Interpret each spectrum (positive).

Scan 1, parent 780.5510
strong (>30%): 146.981 [C2H5NaO4P+] 184.072
medium (5-30%): 575.500 597.485 598.486 721.474 [C39H71NaO8P+ (loss of C3H9N)] 722.474 [C38H70NNaO8P+ (loss of C4H10)] 780.553 [C42H80NNaO8P+ precursor]
ID: Ion formula probably C42H80NNaO8P+. Likely class: Glycerophospholipids. Observed at 8.4 min.

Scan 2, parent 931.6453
strong (>30%): 466.326 [C23H49NO6P+]
medium (5-30%): 104.093 104.110 142.025 [C2H9NO4P+] 198.014 200.190 279.174 [C20H23O+] 294.310 297.149 312.330 313.326 467.338 487.290 510.295 [C27H45NO6P+] 524.379 546.351 [C28H53NO7P+] 547.354 548.362
ID: Ion formula probably C53H92N2O9P+. A better scan would help confirm this. Observed at 7.4 min.

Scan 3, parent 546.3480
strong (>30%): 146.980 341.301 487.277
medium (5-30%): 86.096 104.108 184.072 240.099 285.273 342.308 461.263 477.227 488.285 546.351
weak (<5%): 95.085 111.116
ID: Tentatively the lipid LPC 18:0 (C26H54NO7P, [M+Na]+). Observed at 7.3 min.

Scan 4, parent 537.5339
strong (>30%): 282.278 [C18H36NO+]
medium (5-30%): 281.295 [C18H37N2+] 283.281 299.302
ID: [M+H]+ of C34H68N2O2; a weak lead is N-[2-(hexadecanoylamino)ethyl]hexadecanamide, CCCCCCCCCCCCCCCC(=O)NCCNC(=O)CCCCCCCCCCCCCCC or something close to it. Likely class: Fatty Acyls. Observed at 10.2 min.
Structure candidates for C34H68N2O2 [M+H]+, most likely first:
  0.68 N-[2-(hexadecanoylamino)ethyl]hexadecanamide, CCCCCCCCCCCCCCCC(=O)NCCNC(=O)CCCCCCCCCCCCCCC
  0.32 not listed

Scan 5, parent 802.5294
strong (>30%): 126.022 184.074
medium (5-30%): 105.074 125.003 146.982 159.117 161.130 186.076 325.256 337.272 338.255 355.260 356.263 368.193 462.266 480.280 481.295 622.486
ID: By mass alone: 159.117 C12H15+. Observed at 9.1 min.

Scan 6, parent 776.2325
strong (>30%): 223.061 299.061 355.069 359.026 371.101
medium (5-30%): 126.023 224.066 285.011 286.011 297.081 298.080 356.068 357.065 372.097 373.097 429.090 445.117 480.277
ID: Likely siloxane background ion. Observed at 10.2 min.

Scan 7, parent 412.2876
strong (>30%): 104.051 133.031 [C5H9O2S+] 150.058 [C5H12NO2S+]
medium (5-30%): 87.018 91.056 95.085 [C7H11+] 105.073 [C5H13S+] 107.088 109.103 113.000 134.035 134.106 318.277 [C21H36NO+ (loss of C2H6O2S)] 364.278
weak (<5%): 79.061 81.068 94.989 133.100
ID: Probably FA 18:2 amide of methionine, C23H41NO3S, as [M+H]+. Observed at 8.0 min.

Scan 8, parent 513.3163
strong (>30%): 341.305 [C21H41O3+] 342.308
medium (5-30%): 95.086 [C7H11+] 98.983 [H4O4P+] 104.104 109.102 [C8H13+] 111.115 136.075 155.012 173.021 [C3H10O6P+] 184.079 223.045 237.220 [C16H29O+] 293.173 311.189 311.264 312.199 329.201
ID: Tentatively the lipid LPG 18:0 (C24H49O9P, [M+H]+). Observed at 7.6 min.

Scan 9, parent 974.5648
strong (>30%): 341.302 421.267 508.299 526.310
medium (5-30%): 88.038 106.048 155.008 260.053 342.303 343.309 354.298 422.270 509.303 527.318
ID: By mass alone: 106.048 C3H8NO3+, 88.038 C3H6NO2+. Observed at 7.1 min.

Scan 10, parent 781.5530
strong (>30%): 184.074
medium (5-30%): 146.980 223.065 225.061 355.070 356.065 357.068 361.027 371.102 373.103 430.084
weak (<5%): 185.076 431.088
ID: Tentatively the lipid PC 36:5 (C44H78NO8P, [M+H]+). What was isolated is the M+1 isotope of that ion. Observed at 10.2 min.

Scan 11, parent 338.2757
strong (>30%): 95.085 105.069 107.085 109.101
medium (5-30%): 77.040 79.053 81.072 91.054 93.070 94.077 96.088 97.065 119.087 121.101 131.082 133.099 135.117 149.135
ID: By mass alone: 135.117 C10H15+, 121.101 C9H13+, 109.101 C8H13+, 107.085 C8H11+, 105.069 C8H9+, 95.085 C7H11+, 93.070 C7H9+, 91.054 C7H7+. Observed at 7.7 min.

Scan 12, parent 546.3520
strong (>30%): 104.107 [C5H14NO+] 146.982 [C2H5NaO4P+] 341.304 [C21H41O3+] 487.282
medium (5-30%): 86.097 105.111 136.058 184.049 184.070 207.997 [C3H8NNaO6P+] 263.151 319.120 341.258 342.312 375.175 376.181 485.272 488.284
ID: Tentatively the lipid LPC 18:0 (C26H54NO7P, [M+Na]+). Observed at 8.1 min.

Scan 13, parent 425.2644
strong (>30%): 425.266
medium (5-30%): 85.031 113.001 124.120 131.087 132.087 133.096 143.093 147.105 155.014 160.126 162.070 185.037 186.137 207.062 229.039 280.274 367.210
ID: Ion formula probably C20H42O7P+. A better scan would help confirm this. Observed at 7.7 min.

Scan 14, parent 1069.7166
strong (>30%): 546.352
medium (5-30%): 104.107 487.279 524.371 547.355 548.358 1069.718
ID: Ion formula C52H108N2NaO14P2+; adduct and structure open. Some main peaks are unassigned, so the spectrum may be mixed. Observed at 7.4 min.

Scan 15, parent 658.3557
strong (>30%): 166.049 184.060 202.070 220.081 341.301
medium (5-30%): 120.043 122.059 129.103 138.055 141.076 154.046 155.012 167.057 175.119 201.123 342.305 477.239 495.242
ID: By mass alone: 141.076 C5H9N4O+, 138.055 C7H8NO2+, 129.103 C6H13N2O+. Observed at 7.1 min.

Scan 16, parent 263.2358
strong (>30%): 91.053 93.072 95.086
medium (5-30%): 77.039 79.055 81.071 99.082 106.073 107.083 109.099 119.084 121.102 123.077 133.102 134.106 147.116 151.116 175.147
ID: By mass alone: 147.116 C11H15+, 133.102 C10H13+, 121.102 C9H13+, 95.086 C7H11+, 77.039 C6H5+. Observed at 7.8 min.

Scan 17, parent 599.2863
strong (>30%): 313.155 [C18H21N2O3+]
medium (5-30%): 220.035 [C9H6N3O4+] 314.155 [C13H22N4O5+•] 341.306
weak (<5%): 158.081 [C7H12NO3+]
ID: [M+H]+ of C34H38N4O6; a weak lead is C=CC1=C(C)C(=Cc2[nH]c(Cc3[nH]c(C=C4NC(=O)C(C=C)=C4C)c(C)c3CCC(=O)OC)c(CCC(=O)O)c2C)NC1=O or something close to it. Likely class: Tetrapyrroles and derivatives. Observed at 7.3 min.
Structure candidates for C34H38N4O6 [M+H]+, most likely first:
  0.21 C=CC1=C(C)C(=Cc2[nH]c(Cc3[nH]c(C=C4NC(=O)C(C)=C4C=C)c(C)c3CCC(=O)O)c(CCC(=O)OC)c2C)NC1=O
  0.07 C=CC1=C(C)C(=Cc2[nH]c(Cc3[nH]c(C=C4NC(=O)C(C)=C4C=C)c(C)c3CCC(=O)OC)c(CCC(=O)O)c2C)NC1=O
  0.07 C=CC1=C(C)C(=O)NC1=Cc1[nH]c(Cc2[nH]c(C=C3NC(=O)C(C)=C3C=C)c(C)c2CCC(=O)OC)c(CCC(=O)O)c1C
  0.06 COc1cc(-c2ccc(N(C)CCN(C)c3ccc(-c4cc(OC)c(C(C)=O)c(OC)c4)nc3)cn2)cc(OC)c1C(C)=O
  0.04 C=CC1=C(C)C(=Cc2[nH]c(Cc3[nH]c(C=C4NC(=O)C(C=C)=C4C)c(C)c3CCC(=O)OC)c(CCC(=O)O)c2C)NC1=O
  0.55 not listed

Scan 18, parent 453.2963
strong (>30%): 112.998 [CH6O4P+] 169.025 [C4H10O5P+] 341.302 [C21H41O3+]
medium (5-30%): 85.028 [C4H5O2+] 91.886 109.098 114.003 120.084 126.054 131.014 133.085 [C6H13O3+] 253.144 257.179 272.167 342.303
ID: [M+H]+ of C22H45O7P; a weak lead is CCCCCCCCCCCCCCCCCC(=O)OCC(O)COP(=O)(O)OC or something close to it. Observed at 8.8 min.
Structure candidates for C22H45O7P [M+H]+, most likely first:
  0.66 CCCCCCCCCCCCCCCCCC(=O)OCC(O)COP(=O)(O)OC
  0.34 not listed

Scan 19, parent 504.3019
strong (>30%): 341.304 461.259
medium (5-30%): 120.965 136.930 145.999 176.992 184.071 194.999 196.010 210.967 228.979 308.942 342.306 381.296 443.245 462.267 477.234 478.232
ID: Ion formula C23H48NNaO7P+; adduct and structure open. A better scan would help confirm this. Some main peaks are unassigned, so the spectrum may be mixed. Observed at 7.2 min.

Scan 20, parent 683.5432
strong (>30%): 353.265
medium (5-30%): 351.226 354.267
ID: Ion formula C38H76NaO8+; adduct and structure open. A better scan would help confirm this. Observed at 8.1 min.

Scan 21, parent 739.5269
strong (>30%): 122.028 245.225 [C18H29+] 263.236 [C18H31O+] 337.272 [C21H37O3+] 384.257 409.202 411.203 739.530 [C42H76O8P+ precursor]
medium (5-30%): 264.242 338.265 355.286 378.276 [C23H38O4+•] 383.240 385.260 387.259 410.201 412.202 [C21H33O6P+•] 413.200
ID: Ion C42H76O8P+, likely [M+H-H2O]+ of C42H77O9P; structure open. Likely class: Glycerophospholipids. Observed at 7.8 min.
Structure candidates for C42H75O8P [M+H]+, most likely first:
  0.16 CCCCCC=CCC=CCCCCCCCC(=O)OCC(COP(=O)(O)OCCC)OC(=O)CCCCCCCC=CCC=CCCCCC
  0.04 CCCCCC=CCC=CCCCCCCCC(=O)OCC(COP(=O)(O)OCC)OC(=O)CCCCCCCC=CCC=CCCCCCC
  0.80 not listed

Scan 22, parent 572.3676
strong (>30%): 104.107 [C5H14NO+] 146.982 [C2H5NaO4P+] 513.299 514.301
medium (5-30%): 79.058 86.097 [C5H12N+] 95.085 [C7H11+] 182.087 184.072 258.055 312.284 367.325 [C26H41N+•] 368.283 368.330 370.362 389.297 469.274 572.371 [C28H56NNaO7P+ precursor]
ID: Ion formula C28H56NNaO7P+; adduct and structure open. Likely class: Glycerophospholipids. Observed at 7.5 min.

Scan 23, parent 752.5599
strong (>30%): 184.073 [C5H15NO4P+]
medium (5-30%): 117.086 132.098 175.136 185.070 269.229 310.235 [C18H32NO3+] 346.309 [C23H40NO+] 361.278 390.282 465.331 [C24H50O6P+] 610.521 [C40H68NO3+] 613.565
ID: Ion formula probably C43H79NO7P+. Observed at 9.3 min.

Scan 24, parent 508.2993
strong (>30%): 104.108 [C5H14NO+] 184.072 [C5H15NO4P+]
medium (5-30%): 86.082 88.039 [C3H6NO2+] 98.982 125.001 [C2H6O4P+] 155.014 166.055 181.028 185.128 258.121 319.189 328.294 366.299 [C22H40NO3+] 429.045 487.211 506.349
weak (<5%): 154.939
ID: Ion C24H47NO8P+, likely [M+H]+ of C24H46NO8P; structure open. Likely class: Glycerophospholipids. A better scan would help confirm this. Observed at 7.1 min.

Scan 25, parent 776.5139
strong (>30%): 146.981 184.073 [C5H15NO4P+] 597.480
medium (5-30%): 126.021 161.132 [C12H17+] 575.500 [C37H67O4+] 721.478 [C41H70O8P+ (loss of C3H5N)]
weak (<5%): 462.262 [C22H41NO7P+] 465.235 575.451
ID: Tentatively the lipid PC 36:7 (C44H74NO8P, [M+H]+). Observed at 8.8 min.

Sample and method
Source: Mus musculus
Acquired on: maXis
Sample metadata: background: antibiotic treated (ampicillin, vancomycin, neomycin, metronidazole); material: duodenum; extract: methanol-water (7:3); treatment: gavage of Taurocholic acid; health: healthy; method: C18 reverse phase, ESI positive, maXis Impact HD
Study: Antibiotic Mice All Tissue
Keywords: Antibiotics, Bile Acids, Mice tissue
